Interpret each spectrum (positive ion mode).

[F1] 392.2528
149.023, 8 [C8H5O3+] | 150.026, 3 | 292.202, 100 [C16H26N3O2+ loss of C5H8O2] | 337.024, 13 | 392.248, 4
Ion formula probably C21H34N3O4+. tR 6.6 min.

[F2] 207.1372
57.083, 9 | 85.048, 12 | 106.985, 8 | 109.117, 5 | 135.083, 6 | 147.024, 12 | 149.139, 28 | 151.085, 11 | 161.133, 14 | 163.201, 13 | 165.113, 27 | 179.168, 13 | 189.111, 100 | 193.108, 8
Ion formula C13H19O2+; adduct and structure open. A better scan would help confirm this. Much of the strong signal is not assigned to this ion. tR 8.1 min.

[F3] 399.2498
98.984, 13 [H4O4P+] | 101.059, 4 [C5H9O2+] | 101.096, 15 [C6H13O+ from *CCOCCCC] | 111.043, 4 [C6H7O2+] | 125.000, 8 [C2H6O4P+] | 128.953, 7 | 143.010, 23 [C2H8O5P+] | 183.137, 3 | 199.073, 100 [C6H16O5P+] | 254.856, 4 | 275.053, 4 | 299.161, 14 [C12H28O6P+ from *OP(=O)(OCCOCCCC)OCCOCCCC] | 370.038, 3 | 399.245, 44
[M+H]+ of C18H39O7P, probably Tri(butoxyethyl)phosphate, CCCCOCCOP(=O)(OCCOCCCC)OCCOCCCC. Class: Organic phosphoric acids and derivatives. tR 11.2 min.
Candidates for C18H39O7P [M+H]+, with the chance of each: Tri(butoxyethyl)phosphate, CCCCOCCOP(=O)(OCCOCCCC)OCCOCCCC, p=0.89; none of these, p=0.11

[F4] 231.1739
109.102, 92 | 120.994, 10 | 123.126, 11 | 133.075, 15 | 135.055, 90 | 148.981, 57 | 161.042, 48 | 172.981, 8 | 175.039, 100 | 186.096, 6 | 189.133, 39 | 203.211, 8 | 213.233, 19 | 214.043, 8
Ion formula C16H23O+; adduct and structure open. A better scan would help confirm this. Much of the strong signal is not assigned to this ion. tR 14.5 min.

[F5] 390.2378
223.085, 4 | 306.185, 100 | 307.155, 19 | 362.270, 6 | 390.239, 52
Formula candidates: C21H32N3O4+ (53% of fragment height). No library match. tR 14.8 min.

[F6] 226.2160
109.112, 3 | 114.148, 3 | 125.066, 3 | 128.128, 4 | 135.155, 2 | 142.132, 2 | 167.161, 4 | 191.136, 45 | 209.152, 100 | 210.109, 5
Ion formula C14H28NO+; adduct and structure open. A better scan would help confirm this. Much of the strong signal is not assigned to this ion. tR 20.3 min.

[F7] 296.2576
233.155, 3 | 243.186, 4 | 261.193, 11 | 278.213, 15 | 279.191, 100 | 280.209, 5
Ion formula C18H34NO2+; adduct and structure open. A better scan would help confirm this. Much of the strong signal is not assigned to this ion. tR 25.3 min.

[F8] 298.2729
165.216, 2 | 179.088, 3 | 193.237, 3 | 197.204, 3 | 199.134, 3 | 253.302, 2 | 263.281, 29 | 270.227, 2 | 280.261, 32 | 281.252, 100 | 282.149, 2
Ion formula C18H36NO2+; adduct and structure open. Much of the strong signal is not assigned to this ion. tR 25.4 min.

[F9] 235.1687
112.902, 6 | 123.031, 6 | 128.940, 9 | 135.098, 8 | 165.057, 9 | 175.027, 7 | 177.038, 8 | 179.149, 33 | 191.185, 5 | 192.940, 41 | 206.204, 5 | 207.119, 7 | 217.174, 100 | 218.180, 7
Ion formula probably C15H23O2+. Much of the strong signal is not assigned to this ion. tR 29.0 min.

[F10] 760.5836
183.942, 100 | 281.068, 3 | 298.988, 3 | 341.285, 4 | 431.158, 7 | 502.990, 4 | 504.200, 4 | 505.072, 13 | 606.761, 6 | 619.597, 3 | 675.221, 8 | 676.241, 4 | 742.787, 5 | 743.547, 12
Ion formula C42H83NO8P+; adduct and structure open. A better scan would help confirm this. tR 30.2 min.

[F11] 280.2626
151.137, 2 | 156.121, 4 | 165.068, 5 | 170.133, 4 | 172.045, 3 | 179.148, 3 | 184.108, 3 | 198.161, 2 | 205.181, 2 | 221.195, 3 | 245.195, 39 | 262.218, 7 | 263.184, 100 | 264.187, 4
Ion formula C18H34NO+; adduct and structure open. A better scan would help confirm this. Much of the strong signal is not assigned to this ion. tR 30.8 min.

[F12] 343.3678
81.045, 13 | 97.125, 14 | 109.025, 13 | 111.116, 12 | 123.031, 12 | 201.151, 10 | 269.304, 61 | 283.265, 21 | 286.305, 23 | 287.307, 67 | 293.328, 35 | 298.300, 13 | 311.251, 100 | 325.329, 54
By mass alone: 111.116 C8H15+, 81.045 C4H5N2+. No formula scored well. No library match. tR 31.0 min.

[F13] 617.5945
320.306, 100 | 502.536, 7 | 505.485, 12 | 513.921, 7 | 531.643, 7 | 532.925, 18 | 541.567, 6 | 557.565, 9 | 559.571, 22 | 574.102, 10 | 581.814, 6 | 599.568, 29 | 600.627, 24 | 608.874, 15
Formula candidates: C40H77N2O2+ (34% of fragment height). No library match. tR 35.4 min.

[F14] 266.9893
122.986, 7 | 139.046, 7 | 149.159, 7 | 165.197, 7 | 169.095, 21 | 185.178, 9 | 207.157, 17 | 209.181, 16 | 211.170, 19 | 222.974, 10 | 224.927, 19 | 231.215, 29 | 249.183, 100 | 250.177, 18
Likely inorganic or metal-containing ion. A better scan would help confirm this. tR 36.8 min.

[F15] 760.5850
183.991, 100 [C7H5O4P+•] | 281.053, 4 | 283.147, 3 | 429.129, 3 | 430.166, 2 | 496.372, 2 | 503.290, 4 | 505.001, 12 | 506.185, 2 | 522.478, 17 | 620.585, 3 | 742.706, 15 | 743.453, 16
A weak lead: PC 34:1, C42H82NO8P, [M+H]+. A better scan would help confirm this. tR 38.4 min.

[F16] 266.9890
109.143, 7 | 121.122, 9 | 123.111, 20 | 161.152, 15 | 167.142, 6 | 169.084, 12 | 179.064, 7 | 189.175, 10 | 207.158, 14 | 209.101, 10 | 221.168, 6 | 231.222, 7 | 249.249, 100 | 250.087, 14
Likely inorganic or metal-containing ion. A better scan would help confirm this. tR 39.2 min.

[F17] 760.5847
183.999, 100 [C3H7NO6P+] | 281.059, 6 | 282.347, 3 | 283.117, 2 | 283.996, 2 | 431.183, 5 | 450.527, 3 | 503.227, 2 | 504.806, 13 | 522.438, 4 | 619.692, 3 | 675.436, 2 | 742.555, 14 | 743.508, 5
A weak lead: PC 34:1, C42H82NO8P, [M+H]+. A better scan would help confirm this. tR 39.6 min.

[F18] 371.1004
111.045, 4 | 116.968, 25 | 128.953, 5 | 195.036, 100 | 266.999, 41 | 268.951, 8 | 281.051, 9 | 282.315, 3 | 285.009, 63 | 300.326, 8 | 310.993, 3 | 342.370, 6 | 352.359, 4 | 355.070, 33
Likely siloxane background ion. tR 40.7 min.

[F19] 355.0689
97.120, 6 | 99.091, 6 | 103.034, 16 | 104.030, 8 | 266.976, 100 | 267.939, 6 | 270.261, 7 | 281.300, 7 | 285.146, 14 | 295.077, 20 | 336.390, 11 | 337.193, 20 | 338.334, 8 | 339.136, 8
Likely siloxane background ion. A better scan would help confirm this. tR 40.9 min.

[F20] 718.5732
183.969, 73 | 340.312, 2 | 378.288, 9 | 379.279, 11 | 380.269, 8 | 392.259, 3 | 393.295, 6 | 394.327, 4 | 478.330, 5 [C24H49NO6P+] | 577.571, 100 | 700.652, 6
Ion formula probably C40H81NO7P+. A better scan would help confirm this. tR 59.9 min.

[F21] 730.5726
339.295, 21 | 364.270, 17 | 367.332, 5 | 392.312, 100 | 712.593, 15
Ion formula probably C41H81NO7P+. tR 61.6 min.

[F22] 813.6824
184.006, 100 | 628.583, 2 | 651.783, 3 | 731.423, 2 | 753.624, 11 [C44H86N2O5P+ loss of C3H8O] | 754.635, 5 | 795.708, 22
A weak lead: SM 42:2;O2, C47H93N2O6P, [M+H]+. Another ion of the same compound would help confirm this. tR 62.3 min.

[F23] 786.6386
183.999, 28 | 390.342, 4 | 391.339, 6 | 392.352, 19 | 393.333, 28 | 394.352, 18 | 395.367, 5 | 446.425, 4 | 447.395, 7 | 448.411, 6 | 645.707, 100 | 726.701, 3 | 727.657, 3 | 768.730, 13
Ion formula probably C45H89NO7P+. A better scan would help confirm this. Much of the strong signal is not assigned to this ion. tR 63.8 min.

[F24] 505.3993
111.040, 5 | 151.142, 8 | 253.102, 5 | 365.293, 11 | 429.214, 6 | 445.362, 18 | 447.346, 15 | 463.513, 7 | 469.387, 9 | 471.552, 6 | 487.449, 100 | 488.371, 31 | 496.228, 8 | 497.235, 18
Ion formula probably C30H53N2O4+. A better scan would help confirm this. tR 69.2 min.

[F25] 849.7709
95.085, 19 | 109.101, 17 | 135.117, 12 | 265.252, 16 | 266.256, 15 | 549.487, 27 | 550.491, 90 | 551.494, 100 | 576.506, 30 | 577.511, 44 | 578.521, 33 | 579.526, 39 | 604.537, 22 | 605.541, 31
Ion formula probably C53H102NO6+. What was isolated is the M+1 isotope of that ion. tR 70.4 min.

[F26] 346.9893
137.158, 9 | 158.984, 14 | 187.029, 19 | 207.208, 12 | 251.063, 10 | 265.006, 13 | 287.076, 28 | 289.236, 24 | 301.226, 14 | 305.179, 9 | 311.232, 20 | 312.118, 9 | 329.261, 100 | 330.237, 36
No formula scored well. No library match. tR 82.5 min.

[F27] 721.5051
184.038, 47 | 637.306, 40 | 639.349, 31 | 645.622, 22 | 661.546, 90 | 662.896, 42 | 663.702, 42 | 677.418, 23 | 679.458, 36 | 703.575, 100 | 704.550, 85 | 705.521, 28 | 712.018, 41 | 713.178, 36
Neutral losses: C3H6 to 679.458. No formula scored well. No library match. tR 85.8 min.

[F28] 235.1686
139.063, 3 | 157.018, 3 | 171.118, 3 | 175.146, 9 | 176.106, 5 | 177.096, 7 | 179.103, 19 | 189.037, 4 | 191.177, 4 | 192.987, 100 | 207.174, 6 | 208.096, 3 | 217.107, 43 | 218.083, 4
Ion formula probably C15H23O2+. Much of the strong signal is not assigned to this ion. tR 88.0 min.

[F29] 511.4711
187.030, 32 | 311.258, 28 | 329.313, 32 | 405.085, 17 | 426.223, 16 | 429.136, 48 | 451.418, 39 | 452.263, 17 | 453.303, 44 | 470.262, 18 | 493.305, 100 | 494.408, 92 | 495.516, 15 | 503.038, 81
Ion formula probably C32H63O4+. Much of the strong signal is not assigned to this ion. tR 89.8 min.

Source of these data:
Species: Homo sapiens
Acquired on: LTQ Orbitrap Velos
This injection: method: lipidomics, positive mode; treatment: MERS-CoV delta16 mutant infection; material: Calu-3 2B4 cells; time: 7 hours
Data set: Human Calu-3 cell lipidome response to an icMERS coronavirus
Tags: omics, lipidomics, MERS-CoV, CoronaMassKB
